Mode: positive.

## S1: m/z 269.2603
55.0531:100[C4H7+] 44.0484:85[C2H6N+] 83.0853:31[C6H11+] 74.0586:25[C3H8NO+] 58.0642:21[C3H8N+] 64.9685:20 69.0679:20 147.0397:14 128.1420:12[C8H18N+] 80.9998:10
What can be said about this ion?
C16H33N2O+; most likely C16H32N2O as [M+H]+. No structure assigned. Retention time: 3.6 min.

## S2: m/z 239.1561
154.0655:100 167.0719:99[C12H9N+•] 168.0802:62[C12H10N+ (loss of C4H9N)] 165.0697:54[C13H9+ (loss of C3H10N2)] 192.0790:53 183.0914:50[C12H11N2+ (loss of C4H8)] 182.0958:47[C13H12N+ (loss of C3H7N)] 115.0529:44[C9H7+] 144.0806:40[C10H10N+ (loss of C6H9N)] 183.1031:34[C13H13N+•]
Best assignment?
The ion is C16H19N2+. Likely class: Ergoline and derivatives. Retention time: 3.6 min.

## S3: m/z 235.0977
217.0854:100[C13H13O3+ (loss of H2O)] 185.0593:67[C12H9O2+ (loss of CH6O2)] 202.0629:34 189.0914:31 174.0669:27[C11H10O2+•] 157.0644:25[C11H9O+ (loss of C2H6O3)] 129.0686:20[C10H9+] 235.0953:14[C13H15O4+ (precursor)] 186.0677:13 187.0738:12[C12H11O2+ (loss of CH4O2)]
What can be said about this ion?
C13H15O4+; most likely C13H14O4 as [M+H]+. No structure assigned. Retention time: 3.6 min.

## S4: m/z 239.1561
168.0783:100 154.0653:84 182.0960:77[C13H12N+ (loss of C3H7N)] 192.0794:66 183.0988:64 167.0727:59[C12H9N+•] 155.0604:52[C10H7N2+ (loss of C6H12)] 115.0536:51[C9H7+] 141.0683:41[C11H9+ (loss of C5H10N2)] 209.1061:30[C14H13N2+ (loss of C2H6)]
What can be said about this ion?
The ion is C16H19N2+. Likely class: Ergoline and derivatives. Retention time: 3.6 min.

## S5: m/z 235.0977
217.0859:100[C13H13O3+ (loss of H2O)] 185.0598:58 157.0640:36[C11H9O+ (loss of C2H6O3)] 174.0670:27[C11H10O2+•] 189.0913:26 159.0807:20 202.0615:20[C12H10O3+•] 186.0661:14 141.0696:9[C11H9+ (loss of C2H6O4)] 128.0605:9
Identity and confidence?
C13H15O4+; most likely C13H14O4 as [M+H]+. No structure assigned. Retention time: 3.6 min.

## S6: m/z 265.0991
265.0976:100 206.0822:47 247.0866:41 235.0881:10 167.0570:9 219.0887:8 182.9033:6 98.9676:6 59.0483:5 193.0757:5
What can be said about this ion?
Ranked ion formulas (unconfirmed): C16H13N2O2+ (55% of fragment height). If right, neutral C16H12N2O2, [M+H]+. Assuming C16H13N2O2+: fragment formulas: 247.0866 C16H11N2O+, 193.0757 C13H9N2+. Retention time: 3.6 min.

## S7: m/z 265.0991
206.0829:100[C14H10N2+•] 219.0913:50[C15H11N2+ (loss of CH2O2)] 205.0750:48[C14H9N2+ (loss of C2H4O2)] 167.0586:44[C11H7N2+ (loss of C5H6O2)] 207.0902:23[C14H11N2+ (loss of C2H2O2)] 218.0834:15[C15H10N2+•] 140.0486:12[C10H6N+] 108.0115:10 240.0529:9 265.0976:8[C16H13N2O2+ (precursor)]
What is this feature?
[M+H]+ of C16H12N2O2, probably Perlolyrine, OCc1ccc(-c2nccc3c2[nH]c2ccccc23)o1. Retention time: 3.6 min.
Candidates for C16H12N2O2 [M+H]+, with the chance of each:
Perlolyrine, OCc1ccc(-c2nccc3c2[nH]c2ccccc23)o1 (76%)
[2-(9H-pyrido[3,4-b]indol-1-yl)furan-3-yl]methanol, OCc1ccoc1-c1nccc2c1[nH]c1ccccc12 (3%)
not listed (21%)

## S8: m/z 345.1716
271.1704:100 345.1686:75[C20H25O5+ (precursor)] 299.1637:75[C19H23O3+ (loss of CH2O2)] 317.1743:65[C19H25O4+ (loss of CO)] 289.1792:49[C18H25O3+ (loss of C2O2)] 283.1709:34 243.1737:18[C17H23O+] 121.0641:17[C8H9O+] 237.1261:14[C17H17O+] 177.0888:12[C11H13O2+]
What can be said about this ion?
C20H25O5+; most likely C20H24O5 as [M+H]+. No structure assigned. Retention time: 3.6 min.

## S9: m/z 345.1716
121.0635:100[C8H9O+] 95.0838:70[C7H11+] 171.1153:66[C13H15+] 143.0849:65[C11H11+] 67.0533:44[C5H7+] 107.0838:43[C8H11+] 105.0674:42 131.0854:39[C10H11+] 43.0530:36[C3H7+] 135.0797:35[C9H11O+]
What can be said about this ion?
C20H25O5+; most likely C20H24O5 as [M+H]+. No structure assigned. Retention time: 3.7 min.

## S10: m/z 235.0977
217.0858:100[C13H13O3+ (loss of H2O)] 185.0595:75[C12H9O2+ (loss of CH6O2)] 202.0633:47 169.0634:20[C12H9O+ (loss of CH6O3)] 193.1001:17 174.0659:16[C11H10O2+•] 128.0604:15[C10H8+•] 115.0520:14 235.0954:13[C13H15O4+ (precursor)] 157.0653:12
What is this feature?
C13H15O4+; most likely C13H14O4 as [M+H]+. No structure assigned. Retention time: 3.7 min.

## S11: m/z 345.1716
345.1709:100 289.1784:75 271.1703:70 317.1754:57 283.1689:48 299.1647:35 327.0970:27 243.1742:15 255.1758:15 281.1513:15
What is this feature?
Precursor loses CH2O2 + H2O to 281.1513. Retention time: 3.7 min.

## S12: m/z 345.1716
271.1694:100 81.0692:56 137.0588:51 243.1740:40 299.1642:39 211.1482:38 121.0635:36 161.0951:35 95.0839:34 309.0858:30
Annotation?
The ion is C20H25O5+. Retention time: 3.7 min.

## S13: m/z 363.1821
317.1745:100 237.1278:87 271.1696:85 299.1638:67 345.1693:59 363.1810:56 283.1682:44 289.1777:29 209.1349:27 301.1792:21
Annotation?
Precursor loses C2H2O3 to 289.1777. Retention time: 3.7 min.

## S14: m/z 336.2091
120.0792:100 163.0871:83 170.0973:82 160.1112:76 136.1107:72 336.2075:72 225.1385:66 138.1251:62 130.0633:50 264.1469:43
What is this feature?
Small ions: 160.1112 C11H14N+, 136.1107 C9H14N+, 120.0792 C8H10N+. Commonly read as 120.0792 (phenylalanine immonium), though other structures fit. Retention time: 3.7 min.

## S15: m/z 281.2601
239.2469:100[C15H31N2+ (loss of C2H2O)] 250.2150:53[C16H28NO+ (loss of CH5N)] 281.2580:49[C17H33N2O+ (precursor)] 170.1532:42[C10H20NO+] 128.1421:40[C8H18N+] 168.1364:37[C10H18NO+] 211.1790:36[C12H23N2O+ (loss of C5H10)] 44.0485:22[C2H6N+] 154.1222:18[C9H16NO+] 56.0486:17[C3H6N+]
Which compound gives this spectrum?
Ion formula probably C17H33N2O+. Retention time: 3.7 min.

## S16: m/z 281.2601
55.0530:100[C4H7+] 95.0838:25 44.0482:24[C2H6N+] 56.0488:23[C3H6N+] 68.0481:20[C4H6N+] 70.0639:20[C4H8N+] 128.1418:18[C8H18N+] 67.0530:17[C5H7+] 74.0585:17[C3H8NO+] 69.0692:15[C5H9+]
Best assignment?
Ion formula probably C17H33N2O+. A better scan would help confirm this. Retention time: 3.7 min.

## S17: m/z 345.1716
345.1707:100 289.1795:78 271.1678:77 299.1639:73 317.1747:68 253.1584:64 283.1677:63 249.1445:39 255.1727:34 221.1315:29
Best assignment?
Precursor loses C2H2O3 to 271.1678. Retention time: 3.7 min.

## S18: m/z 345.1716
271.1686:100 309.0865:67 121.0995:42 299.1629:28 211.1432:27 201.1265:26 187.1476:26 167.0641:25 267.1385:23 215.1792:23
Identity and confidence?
C20H25O5+; most likely C20H24O5 as [M+H]+. No structure assigned. Retention time: 3.7 min.

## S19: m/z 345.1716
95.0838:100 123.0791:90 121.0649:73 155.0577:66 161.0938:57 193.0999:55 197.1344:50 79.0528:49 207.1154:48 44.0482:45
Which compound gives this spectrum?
C20H25O5+; most likely C20H24O5 as [M+H]+. No structure assigned. Retention time: 3.7 min.

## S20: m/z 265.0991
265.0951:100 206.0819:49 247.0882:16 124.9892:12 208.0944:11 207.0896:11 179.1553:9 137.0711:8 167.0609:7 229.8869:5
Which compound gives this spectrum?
C16H13N2O2+; most likely C16H12N2O2 as [M+H]+. No structure assigned. Retention time: 3.7 min.

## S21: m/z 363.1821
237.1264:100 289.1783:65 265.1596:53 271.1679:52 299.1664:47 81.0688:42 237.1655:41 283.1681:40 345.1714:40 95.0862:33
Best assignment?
C20H27O6+; most likely C20H26O6 as [M+H]+. No structure assigned. Retention time: 3.7 min.

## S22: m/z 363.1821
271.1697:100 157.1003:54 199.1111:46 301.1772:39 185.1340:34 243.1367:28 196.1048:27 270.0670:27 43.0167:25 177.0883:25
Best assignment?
Ion formula probably C20H27O6+. A better scan would help confirm this. Retention time: 3.7 min.

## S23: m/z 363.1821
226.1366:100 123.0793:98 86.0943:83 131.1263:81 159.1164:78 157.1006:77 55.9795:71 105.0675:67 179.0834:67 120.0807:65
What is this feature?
Small ions: 159.1164 C12H15+, 157.1006 C12H13+, 120.0807 C8H10N+. Commonly read as 120.0807 (phenylalanine immonium), though other structures fit. Retention time: 3.7 min.

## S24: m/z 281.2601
281.2589:100[C17H33N2O+ (precursor)] 170.1535:90[C10H20NO+] 168.1381:68[C10H18NO+] 44.0485:59[C2H6N+] 239.2482:58[C15H31N2+ (loss of C2H2O)] 250.2162:54[C16H28NO+ (loss of CH5N)] 95.0843:51[C7H11+] 211.1795:43[C12H23N2O+ (loss of C5H10)] 128.1426:34[C8H18N+] 168.1615:27
What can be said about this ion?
Ion formula probably C17H33N2O+. Retention time: 3.7 min.

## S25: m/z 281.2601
55.0533:100[C4H7+] 67.0528:66[C5H7+] 70.0645:58[C4H8N+] 44.0487:51[C2H6N+] 95.0857:40[C7H11+] 56.0490:31[C3H6N+] 58.0644:20[C3H8N+] 97.0998:19[C7H13+] 43.0529:18[C3H7+] 93.0685:18[C7H9+]
Annotation?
Ion formula probably C17H33N2O+. A better scan would help confirm this. Retention time: 3.7 min.

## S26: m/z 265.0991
265.0969:100[C16H13N2O2+ (precursor)] 247.0859:49[C16H11N2O+ (loss of H2O)] 206.0822:40[C14H10N2+•] 207.0909:35[C14H11N2+ (loss of C2H2O2)] 98.9751:18 114.0327:9 108.0799:9 206.1111:8 121.0849:7 132.0811:7
Annotation?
C16H13N2O2+; most likely C16H12N2O2 as [M+H]+. No structure assigned. Retention time: 3.7 min.
Candidates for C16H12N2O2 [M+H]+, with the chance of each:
Perlolyrine, OCc1ccc(-c2nccc3c2[nH]c2ccccc23)o1 (36%)
OCc1ccc(-c2nccc3[nH]c4ccccc4c23)o1 (6%)
not listed (58%)

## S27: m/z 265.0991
206.0827:100[C14H10N2+•] 219.0920:66 140.0492:35[C10H6N+] 167.0591:34[C11H7N2+ (loss of C5H6O2)] 205.0749:22[C14H9N2+ (loss of C2H4O2)] 247.0862:21[C16H11N2O+ (loss of H2O)] 169.0735:18 235.0875:15 182.0575:13 178.0639:10[C13H8N+ (loss of C3H5NO2)]
What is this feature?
[M+H]+ of C16H12N2O2; best candidate, uncertain: Perlolyrine, OCc1ccc(-c2nccc3c2[nH]c2ccccc23)o1. Retention time: 3.7 min.
Candidates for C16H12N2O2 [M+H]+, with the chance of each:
Perlolyrine, OCc1ccc(-c2nccc3c2[nH]c2ccccc23)o1 (68%)
not listed (32%)

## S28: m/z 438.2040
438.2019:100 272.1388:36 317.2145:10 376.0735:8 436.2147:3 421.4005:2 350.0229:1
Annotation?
Ion formula probably C24H28N3O5+. Retention time: 3.7 min.

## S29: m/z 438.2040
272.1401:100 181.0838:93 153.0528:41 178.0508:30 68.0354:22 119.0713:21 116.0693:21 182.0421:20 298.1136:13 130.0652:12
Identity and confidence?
Small ions: 130.0652 C9H8N+, 116.0693 C5H10NO2+. Retention time: 3.7 min.

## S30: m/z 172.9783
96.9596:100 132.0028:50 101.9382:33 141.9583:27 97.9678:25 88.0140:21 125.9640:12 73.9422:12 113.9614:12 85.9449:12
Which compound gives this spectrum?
Likely inorganic or metal-containing ion. Retention time: 3.7 min.

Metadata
Source: Aspergillus parvulus
Instrument: 6545 Q-TOF LC/MS
Sample: medium: malt extract autolysate agar (Oxoid); setting: agar plate screening; strain: IBT 22039
Data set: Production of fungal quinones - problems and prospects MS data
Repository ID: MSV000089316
